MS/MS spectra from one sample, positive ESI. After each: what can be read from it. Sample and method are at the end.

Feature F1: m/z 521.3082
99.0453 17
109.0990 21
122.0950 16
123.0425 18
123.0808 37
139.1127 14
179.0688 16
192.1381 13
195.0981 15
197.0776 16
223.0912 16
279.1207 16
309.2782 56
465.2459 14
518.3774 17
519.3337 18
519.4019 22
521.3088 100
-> Ion formula C27H46NaO8+; adduct and structure open. This scan alone may not settle the call. RT = 6.3 min

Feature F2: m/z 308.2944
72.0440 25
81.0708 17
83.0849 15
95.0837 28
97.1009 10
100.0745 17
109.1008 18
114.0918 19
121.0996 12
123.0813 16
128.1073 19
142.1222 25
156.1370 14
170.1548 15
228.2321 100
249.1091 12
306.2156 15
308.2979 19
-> Ion formula C20H38NO+; adduct and structure open. This scan alone may not settle the call. RT = 6.3 min

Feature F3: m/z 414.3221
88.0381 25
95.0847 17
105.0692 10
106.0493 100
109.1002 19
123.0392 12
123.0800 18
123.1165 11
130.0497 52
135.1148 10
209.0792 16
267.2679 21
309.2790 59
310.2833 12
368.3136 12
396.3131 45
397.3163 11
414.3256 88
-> Tentative composition C23H44NO5+. RT = 6.0 min.
Fragment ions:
m/z 88.0381 C3H6NO2+
m/z 95.0847 C7H11+
m/z 105.0692 C8H9+
m/z 106.0493 C3H8NO3+
m/z 109.1002 C8H13+
m/z 123.1165 C9H15+
m/z 130.0497 C5H8NO3+
m/z 209.0792 C11H13O4+
m/z 267.2679 C18H35O+
m/z 368.3136 C22H42NO3+ loss of CH2O2

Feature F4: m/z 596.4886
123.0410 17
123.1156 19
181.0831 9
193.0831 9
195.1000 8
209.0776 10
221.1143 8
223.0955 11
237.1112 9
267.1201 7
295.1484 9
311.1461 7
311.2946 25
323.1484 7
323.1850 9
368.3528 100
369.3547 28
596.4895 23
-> Ion formula C35H66NO6+; adduct and structure open. This scan alone may not settle the call. RT = 6.0 min

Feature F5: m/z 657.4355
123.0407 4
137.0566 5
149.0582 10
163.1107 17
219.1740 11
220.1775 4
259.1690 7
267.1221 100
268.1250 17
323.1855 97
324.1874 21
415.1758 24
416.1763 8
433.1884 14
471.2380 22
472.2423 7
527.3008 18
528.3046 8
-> Tentative composition C39H61O8+. This scan alone may not settle the call. RT = 6.1 min

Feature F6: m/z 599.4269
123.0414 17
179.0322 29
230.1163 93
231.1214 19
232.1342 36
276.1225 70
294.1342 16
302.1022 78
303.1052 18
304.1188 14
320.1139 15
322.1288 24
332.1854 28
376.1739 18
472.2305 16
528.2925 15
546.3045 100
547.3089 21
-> Not annotated. RT = 6.3 min

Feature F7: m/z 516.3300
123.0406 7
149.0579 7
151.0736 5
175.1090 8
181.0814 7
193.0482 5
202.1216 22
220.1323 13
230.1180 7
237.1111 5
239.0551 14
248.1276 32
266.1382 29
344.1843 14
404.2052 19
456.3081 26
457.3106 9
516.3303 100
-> Losses from the precursor: C2H4O2 to 456.3081. RT = 6.3 min

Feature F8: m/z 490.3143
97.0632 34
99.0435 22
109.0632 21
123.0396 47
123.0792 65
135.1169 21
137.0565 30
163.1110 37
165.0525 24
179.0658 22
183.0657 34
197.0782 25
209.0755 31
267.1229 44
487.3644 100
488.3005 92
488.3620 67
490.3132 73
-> Low-mass fragments fit 163.1110 C11H15O+, 99.0435 C5H7O2+. RT = 6.0 min

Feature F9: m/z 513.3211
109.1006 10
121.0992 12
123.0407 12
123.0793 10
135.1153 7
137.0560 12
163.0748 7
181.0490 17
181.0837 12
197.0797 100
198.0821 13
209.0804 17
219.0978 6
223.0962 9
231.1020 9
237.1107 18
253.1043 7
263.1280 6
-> Low-mass fragments fit 109.1006 C8H13+. RT = 6.1 min

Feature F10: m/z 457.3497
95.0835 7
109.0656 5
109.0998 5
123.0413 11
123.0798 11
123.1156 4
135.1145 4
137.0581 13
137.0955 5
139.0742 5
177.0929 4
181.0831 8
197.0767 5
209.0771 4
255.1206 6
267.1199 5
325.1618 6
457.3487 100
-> Low-mass fragments fit 137.0955 C9H13O+, 123.1156 C9H15+. RT = 6.1 min

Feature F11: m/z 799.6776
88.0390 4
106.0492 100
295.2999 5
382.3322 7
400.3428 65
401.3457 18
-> Tentative composition C46H91N2O8+. This ion alone may not settle the call. RT = 6.3 min.
Fragment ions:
m/z 88.0390 C3H6NO2+
m/z 106.0492 C3H8NO3+
m/z 400.3428 C26H44N2O+•

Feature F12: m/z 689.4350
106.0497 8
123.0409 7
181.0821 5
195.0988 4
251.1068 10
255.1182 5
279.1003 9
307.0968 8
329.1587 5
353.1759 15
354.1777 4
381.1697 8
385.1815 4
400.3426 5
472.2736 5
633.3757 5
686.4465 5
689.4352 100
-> Low-mass fragments fit 106.0497 C3H8NO3+. RT = 6.3 min

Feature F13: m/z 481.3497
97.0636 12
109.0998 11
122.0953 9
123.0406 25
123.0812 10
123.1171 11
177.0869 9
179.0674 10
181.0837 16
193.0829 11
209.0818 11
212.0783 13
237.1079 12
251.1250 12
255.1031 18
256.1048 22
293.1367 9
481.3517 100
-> Low-mass fragments fit 122.0953 C8H12N+. RT = 6.4 min

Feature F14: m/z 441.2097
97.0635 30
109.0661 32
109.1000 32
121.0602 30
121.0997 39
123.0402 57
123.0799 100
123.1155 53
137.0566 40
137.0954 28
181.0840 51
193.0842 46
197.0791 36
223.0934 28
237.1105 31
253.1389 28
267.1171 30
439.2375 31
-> Likely formula C20H34O9 ([M+Na]+, ion C20H34NaO9+). This scan alone may not settle the call. RT = 6.1 min.
Fragment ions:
m/z 97.0635 C6H9O+
m/z 109.1000 C8H13+
m/z 121.0997 C9H13+
m/z 123.1155 C9H15+
m/z 137.0566 C6H10NaO2+
m/z 137.0954 C9H13O+
m/z 181.0840 C10H13O3+
m/z 193.0842 C11H13O3+
m/z 197.0791 C10H13O4+
m/z 223.0934 C10H16NaO4+
m/z 237.1105 C13H17O4+
m/z 253.1389 C12H22NaO4+

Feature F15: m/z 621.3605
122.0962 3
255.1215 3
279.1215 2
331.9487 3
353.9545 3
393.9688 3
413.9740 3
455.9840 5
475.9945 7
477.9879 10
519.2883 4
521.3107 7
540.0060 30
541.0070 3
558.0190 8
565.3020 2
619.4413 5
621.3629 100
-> Low-mass fragments fit 122.0962 C8H12N+. RT = 6.3 min

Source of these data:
Sample origin: Acrodontium salmoneum
Instrument: impact HD
Preparation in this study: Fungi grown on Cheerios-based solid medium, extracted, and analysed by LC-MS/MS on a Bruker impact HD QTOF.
Sample metadata: medium: Cheerios-based medium; material: fungal culture extract
Data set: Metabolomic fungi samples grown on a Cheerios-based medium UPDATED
